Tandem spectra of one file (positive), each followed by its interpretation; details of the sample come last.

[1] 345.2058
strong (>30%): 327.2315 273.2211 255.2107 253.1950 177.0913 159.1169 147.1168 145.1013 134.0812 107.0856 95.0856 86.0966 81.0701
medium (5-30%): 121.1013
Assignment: Low-mass fragments fit 159.1169 C12H15+, 147.1168 C11H15+, 145.1013 C11H13+, 134.0812 C5H12NO3+, 121.1013 C9H13+, 107.0856 C8H11+, 95.0856 C7H11+, 86.0966 C5H12N+, 81.0701 C6H9+. Possible markers: 86.0966 (leucine or isoleucine immonium). Formula: undetermined. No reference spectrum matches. Retention time: 200 s.

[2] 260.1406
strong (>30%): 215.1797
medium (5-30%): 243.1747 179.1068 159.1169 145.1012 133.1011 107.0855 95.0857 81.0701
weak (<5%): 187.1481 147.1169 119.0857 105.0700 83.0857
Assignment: Low-mass fragments fit 159.1169 C12H15+, 145.1012 C11H13+, 133.1011 C10H13+, 107.0855 C8H11+, 95.0857 C7H11+, 81.0701 C6H9+. Formula: undetermined. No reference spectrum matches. Retention time: 205 s.

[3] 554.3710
strong (>30%): 162.0764 [C6H12NO4+] 72.0448 [C3H6NO+]
medium (5-30%): 471.2690 357.2801 [C24H37O2+] 180.1023 [C10H14NO2+] 163.0799 144.0657 [C6H10NO3+] 126.0551 [C6H8NO2+] 98.0602 [C5H8NO+] 96.0445 [C5H6NO+] 84.0448 [C4H6NO+]
weak (<5%): 346.1855 180.0867 81.0701
Assignment: Likely formula C30H51NO8 ([M+H]+, ion C30H52NO8+). Likely class: Steroids and steroid derivatives. Confidence 0.88. Retention time: 192 s.

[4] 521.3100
strong (>30%): 521.3083 [precursor] 180.1017 109.1011 [C8H13+] 107.0856 [C8H11+] 89.0599 81.0701 [C6H9+]
medium (5-30%): 503.3008 [C29H43O7+] 475.1683 147.1169 [C11H15+] 145.1017 [C11H13+] 133.1017 [C10H13+] 125.0964 [C8H13O+] 119.0856 [C9H11+] 95.0857 [C7H11+]
Assignment: Best ion formula, uncertain: C29H45O8+. Confidence 0.72. Retention time: 193 s.

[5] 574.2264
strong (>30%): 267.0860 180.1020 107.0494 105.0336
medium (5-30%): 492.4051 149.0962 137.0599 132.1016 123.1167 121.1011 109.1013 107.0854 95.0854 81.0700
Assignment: Low-mass fragments fit 123.1167 C9H15+, 121.1011 C9H13+, 109.1013 C8H13+, 107.0854 C8H11+, 95.0854 C7H11+, 81.0700 C6H9+. Candidate ion formulas, none certain: C22H41NO14P+ 0.14. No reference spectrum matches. Retention time: 220 s.

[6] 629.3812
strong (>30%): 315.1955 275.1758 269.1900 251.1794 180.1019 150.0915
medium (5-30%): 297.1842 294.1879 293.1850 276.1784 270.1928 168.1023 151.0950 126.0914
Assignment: Formula: undetermined. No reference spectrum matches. Retention time: 242 s.

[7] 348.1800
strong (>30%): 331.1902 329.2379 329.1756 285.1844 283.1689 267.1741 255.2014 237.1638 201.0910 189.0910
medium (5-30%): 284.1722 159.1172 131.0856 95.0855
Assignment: Best ion formula, uncertain: C19H26NO5+. This spectrum alone may not be enough to confirm it. Retention time: 206 s.

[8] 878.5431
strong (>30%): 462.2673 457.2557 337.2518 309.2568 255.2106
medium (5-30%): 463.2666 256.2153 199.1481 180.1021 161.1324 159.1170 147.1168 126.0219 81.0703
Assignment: Low-mass fragments fit 161.1324 C12H17+, 159.1170 C12H15+, 147.1168 C11H15+, 81.0703 C6H9+. Formula: undetermined. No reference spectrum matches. Retention time: 215 s.

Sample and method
Sample origin: Rattus norvegicus
Acquired on: Q Exactive
Material: feces
Title: ONR RatStudy
Tags: Sleep Deprivation
Accession: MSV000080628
